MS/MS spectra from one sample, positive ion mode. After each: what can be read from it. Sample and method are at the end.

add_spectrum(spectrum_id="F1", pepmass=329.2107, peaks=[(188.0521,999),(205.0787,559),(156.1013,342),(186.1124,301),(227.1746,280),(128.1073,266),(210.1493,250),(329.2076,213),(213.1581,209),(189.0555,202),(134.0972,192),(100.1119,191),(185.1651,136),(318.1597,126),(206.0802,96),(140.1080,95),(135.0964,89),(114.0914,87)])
Best ion formula, uncertain: C21H29O3+. The call may need more than this one scan. Some main peaks are unassigned, so the spectrum may be mixed. Eluted at 3.1 min.

add_spectrum(spectrum_id="F2", pepmass=379.2123, peaks=[(168.0784,999,"C9H12O3+•"),(329.1734,956,"C20H25O4+"),(361.2018,631,"C21H29O5+"),(331.1891,425,"C20H27O4+"),(153.0539,346,"C8H9O3+"),(363.2153,280),(379.2115,231,"precursor"),(169.0858,229,"C9H13O3+"),(175.1118,212,"C12H15O+"),(362.2020,211),(105.0691,202,"C8H9+"),(347.1847,195,"C20H27O5+"),(223.0949,179,"C12H15O4+"),(131.0844,171,"C10H11+"),(377.1539,167),(145.1015,148,"C11H13+"),(205.1207,133),(143.0870,126)])
Composition C21H31O6+; not identified further. A better scan would help confirm this. Eluted at 3.0 min.

add_spectrum(spectrum_id="F3", pepmass=555.3533, peaks=[(134.0965,999,"C9H12N+"),(425.2437,608,"C25H33N2O4+"),(538.3263,515,"C31H44N3O5+"),(536.3109,425),(423.2282,312,"C25H31N2O4+"),(539.3306,284),(196.1322,228,"C11H18NO2+"),(537.3124,170),(426.2460,155),(136.1118,131,"C9H14N+"),(135.0990,118),(164.1069,101,"C10H14NO+"),(424.2293,90),(555.3521,88,"precursor"),(244.1323,76,"C15H18NO2+"),(312.1588,62,"C19H22NO3+"),(310.1428,60,"C19H20NO3+"),(131.0489,59,"C9H7O+")])
Best ion formula, uncertain: C31H47N4O5+. Eluted at 3.0 min.

add_spectrum(spectrum_id="F4", pepmass=709.3234, peaks=[(645.3250,999),(709.3231,521,"precursor"),(646.3262,371),(649.3596,89,"C34H50N4NaO7+"),(234.1475,71),(209.1284,70,"C11H17N2O2+"),(647.3314,68),(423.2298,41),(165.0896,40),(227.1389,31),(410.2015,29),(262.1419,28),(134.0963,27),(688.3419,22),(481.2417,22),(191.1139,22),(624.3459,21),(248.1252,20)])
Best ion formula, uncertain: C35H50N4NaO8S+. Another ion of the same compound would help confirm this. Eluted at 3.2 min.

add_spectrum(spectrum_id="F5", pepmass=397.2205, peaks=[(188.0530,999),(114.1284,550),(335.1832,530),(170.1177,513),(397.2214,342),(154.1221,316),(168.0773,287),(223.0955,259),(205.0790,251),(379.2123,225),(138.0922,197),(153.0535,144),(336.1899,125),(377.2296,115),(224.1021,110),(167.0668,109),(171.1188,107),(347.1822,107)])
Best ion formula, uncertain: C21H33O7+. A better scan would help confirm this. Some main peaks are unassigned, so the spectrum may be mixed. Eluted at 3.1 min.

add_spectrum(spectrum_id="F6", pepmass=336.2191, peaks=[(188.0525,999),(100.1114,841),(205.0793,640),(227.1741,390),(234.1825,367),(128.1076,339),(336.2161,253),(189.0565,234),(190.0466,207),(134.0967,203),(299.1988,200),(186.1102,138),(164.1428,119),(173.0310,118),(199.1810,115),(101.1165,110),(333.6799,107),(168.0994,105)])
Fragments with one fitting formula: 164.1428 C11H18N+, 134.0967 C9H12N+, 128.1076 C7H14NO+, 100.1114 C6H14N+. No confident formula. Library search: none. Eluted at 3.2 min.

add_spectrum(spectrum_id="F7", pepmass=231.0946, peaks=[(231.0943,999,"precursor"),(171.0570,208),(125.0156,203,"C6H6OP+"),(153.0462,193,"C8H10OP+"),(143.0259,78),(109.0206,54),(126.0179,19),(215.0628,15,"C13H12OP+"),(172.0605,14),(155.0859,12),(154.0494,12),(105.0703,12),(201.0471,9,"C12H10OP+"),(144.0256,5)])
Composition C14H16OP+; not identified further. Class: Benzene and substituted derivatives. Eluted at 3.0 min.

add_spectrum(spectrum_id="F8", pepmass=347.2224, peaks=[(347.2205,999,"precursor"),(315.1947,581,"C20H27O3+"),(147.1164,445,"C11H15+"),(133.1000,247,"C10H13+"),(221.1174,239,"C13H17O3+"),(145.0998,209),(161.1306,201),(119.0839,164),(105.0698,161,"C8H9+"),(139.0741,152),(155.0671,139),(255.1737,134,"C18H23O+"),(125.0601,131,"C7H9O2+"),(161.0956,116,"C11H13O+"),(283.1681,115,"C19H23O2+"),(223.1316,114,"C13H19O3+"),(159.1168,110,"C12H15+"),(316.1965,107)])
C21H31O4+; most likely C21H30O4 as [M+H]+. No structure assigned. Eluted at 3.3 min.

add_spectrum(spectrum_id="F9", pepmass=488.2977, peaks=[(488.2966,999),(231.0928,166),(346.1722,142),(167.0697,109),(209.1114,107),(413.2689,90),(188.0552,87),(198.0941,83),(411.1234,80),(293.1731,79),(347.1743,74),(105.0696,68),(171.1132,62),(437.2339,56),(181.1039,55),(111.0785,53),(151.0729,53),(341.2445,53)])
Composition C26H43NNaO6+; not identified further. A better scan would help confirm this. Eluted at 3.1 min.

add_spectrum(spectrum_id="F10", pepmass=567.3541, peaks=[(148.1123,999,"C10H14N+"),(550.3256,318,"C32H44N3O5+"),(552.3420,305),(437.2417,231,"C26H33N2O4+"),(439.2576,144,"C26H35N2O4+"),(150.1270,100,"C10H16N+"),(551.3322,85),(553.3451,84),(567.3511,83,"precursor"),(374.2440,81,"C21H32N3O3+"),(149.1148,77),(131.0495,75,"C9H7O+"),(438.2461,63),(196.1328,61,"C11H18NO2+"),(440.2615,52),(216.1360,43),(105.0688,38),(376.2573,35)])
Best ion formula, uncertain: C32H47N4O5+. Eluted at 3.1 min.

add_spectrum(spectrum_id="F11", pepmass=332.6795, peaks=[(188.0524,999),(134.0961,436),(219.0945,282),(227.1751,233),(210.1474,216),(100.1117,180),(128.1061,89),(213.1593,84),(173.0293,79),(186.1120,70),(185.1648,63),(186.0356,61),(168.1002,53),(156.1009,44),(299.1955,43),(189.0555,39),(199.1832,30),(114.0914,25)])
Fragments with one fitting formula: 100.1117 C6H14N+. No confident formula. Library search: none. Eluted at 3.2 min.

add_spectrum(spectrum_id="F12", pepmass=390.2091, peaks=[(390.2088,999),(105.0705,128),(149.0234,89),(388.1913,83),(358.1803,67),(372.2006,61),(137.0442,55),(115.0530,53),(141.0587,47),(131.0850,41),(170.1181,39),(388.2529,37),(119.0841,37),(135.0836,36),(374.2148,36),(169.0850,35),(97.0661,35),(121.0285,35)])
Fragments with one fitting formula: 170.1181 C9H16NO2+, 131.0850 C10H11+, 105.0705 C8H9+. No confident formula. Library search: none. Eluted at 3.2 min.

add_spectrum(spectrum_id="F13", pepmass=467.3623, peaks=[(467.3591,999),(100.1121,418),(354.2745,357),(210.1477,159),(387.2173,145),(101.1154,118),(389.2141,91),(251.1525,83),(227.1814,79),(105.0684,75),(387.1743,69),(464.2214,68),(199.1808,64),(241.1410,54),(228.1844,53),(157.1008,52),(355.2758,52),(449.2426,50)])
Fragments with one fitting formula: 157.1008 C12H13+, 100.1121 C6H14N+. No confident formula. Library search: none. Eluted at 3.3 min.

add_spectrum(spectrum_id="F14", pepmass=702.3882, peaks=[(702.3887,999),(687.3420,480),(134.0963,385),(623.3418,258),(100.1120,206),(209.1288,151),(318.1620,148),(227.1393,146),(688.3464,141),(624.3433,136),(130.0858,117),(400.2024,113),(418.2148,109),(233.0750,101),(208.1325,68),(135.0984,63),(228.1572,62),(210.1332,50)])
Losses from the precursor: C6H6 to 624.3433. Fragments with one fitting formula: 134.0963 C9H12N+, 100.1120 C6H14N+. No confident formula. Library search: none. Eluted at 3.2 min.

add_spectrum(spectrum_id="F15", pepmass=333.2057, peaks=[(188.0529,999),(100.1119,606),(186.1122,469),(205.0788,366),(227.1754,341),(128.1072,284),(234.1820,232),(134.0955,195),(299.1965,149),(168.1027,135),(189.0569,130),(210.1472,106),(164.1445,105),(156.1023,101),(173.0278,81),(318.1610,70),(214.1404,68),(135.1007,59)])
Composition C20H29O4+; not identified further. A better scan would help confirm this. Some main peaks are unassigned, so the spectrum may be mixed. Eluted at 3.1 min.

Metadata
Species: Cyanobacteria
Acquired on: maXis
Data set: Cyanobacteria Plate 32 33 34
